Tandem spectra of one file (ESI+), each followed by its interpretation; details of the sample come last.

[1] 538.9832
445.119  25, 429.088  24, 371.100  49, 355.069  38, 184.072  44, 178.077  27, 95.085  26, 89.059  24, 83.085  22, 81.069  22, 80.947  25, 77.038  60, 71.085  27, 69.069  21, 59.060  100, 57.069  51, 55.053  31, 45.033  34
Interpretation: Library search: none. Formula: undetermined. Observed at 19.6 min.

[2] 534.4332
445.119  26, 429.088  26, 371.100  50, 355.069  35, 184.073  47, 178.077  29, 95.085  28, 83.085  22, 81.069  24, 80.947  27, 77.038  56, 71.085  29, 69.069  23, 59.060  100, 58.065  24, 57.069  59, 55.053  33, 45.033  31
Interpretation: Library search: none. Formula: undetermined. Fragments with one fitting formula: 83.085 C6H11+, 69.069 C5H9+. Observed at 19.6 min.

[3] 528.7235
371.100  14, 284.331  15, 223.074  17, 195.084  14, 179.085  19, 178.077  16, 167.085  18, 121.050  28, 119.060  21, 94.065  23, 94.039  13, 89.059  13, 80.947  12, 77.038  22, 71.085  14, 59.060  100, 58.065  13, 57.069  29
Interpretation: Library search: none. Formula: undetermined. Fragments with one fitting formula: 94.065 C6H8N+, 58.065 C3H8N+. Observed at 19.6 min.

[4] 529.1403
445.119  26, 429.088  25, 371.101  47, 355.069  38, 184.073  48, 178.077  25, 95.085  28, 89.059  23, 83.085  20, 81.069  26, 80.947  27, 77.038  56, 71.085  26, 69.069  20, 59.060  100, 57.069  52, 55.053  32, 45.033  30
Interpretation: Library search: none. Formula: undetermined. Fragments with one fitting formula: 83.085 C6H11+, 71.085 C5H11+. Observed at 19.6 min.

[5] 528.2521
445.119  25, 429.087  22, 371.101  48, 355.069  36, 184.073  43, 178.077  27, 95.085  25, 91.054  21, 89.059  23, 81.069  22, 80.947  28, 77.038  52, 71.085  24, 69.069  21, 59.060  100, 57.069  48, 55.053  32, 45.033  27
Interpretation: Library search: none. Formula: undetermined. Observed at 19.7 min.

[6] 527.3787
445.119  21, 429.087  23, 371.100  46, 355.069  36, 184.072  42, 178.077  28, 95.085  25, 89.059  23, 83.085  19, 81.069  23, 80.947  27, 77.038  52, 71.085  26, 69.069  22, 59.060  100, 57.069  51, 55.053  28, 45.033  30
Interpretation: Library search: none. Formula: undetermined. Fragments with one fitting formula: 71.085 C5H11+. Observed at 19.7 min.

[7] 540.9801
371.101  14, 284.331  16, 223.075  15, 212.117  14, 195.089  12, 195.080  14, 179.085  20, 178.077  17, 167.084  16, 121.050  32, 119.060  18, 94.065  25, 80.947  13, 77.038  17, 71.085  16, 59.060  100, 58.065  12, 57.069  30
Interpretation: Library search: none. Formula: undetermined. Fragments with one fitting formula: 94.065 C6H8N+, 58.065 C3H8N+. Observed at 19.7 min.

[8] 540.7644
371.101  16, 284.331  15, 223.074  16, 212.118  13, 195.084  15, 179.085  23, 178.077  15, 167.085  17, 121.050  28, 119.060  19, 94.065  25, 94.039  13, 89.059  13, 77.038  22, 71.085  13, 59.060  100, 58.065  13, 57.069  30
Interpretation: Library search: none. Formula: undetermined. Fragments with one fitting formula: 94.065 C6H8N+, 58.065 C3H8N+. Observed at 19.7 min.

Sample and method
Study organism: Water
Study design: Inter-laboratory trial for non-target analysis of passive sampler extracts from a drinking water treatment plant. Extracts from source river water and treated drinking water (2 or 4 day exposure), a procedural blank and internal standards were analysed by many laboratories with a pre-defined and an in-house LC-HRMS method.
Material: river water passive sampler extract
Method: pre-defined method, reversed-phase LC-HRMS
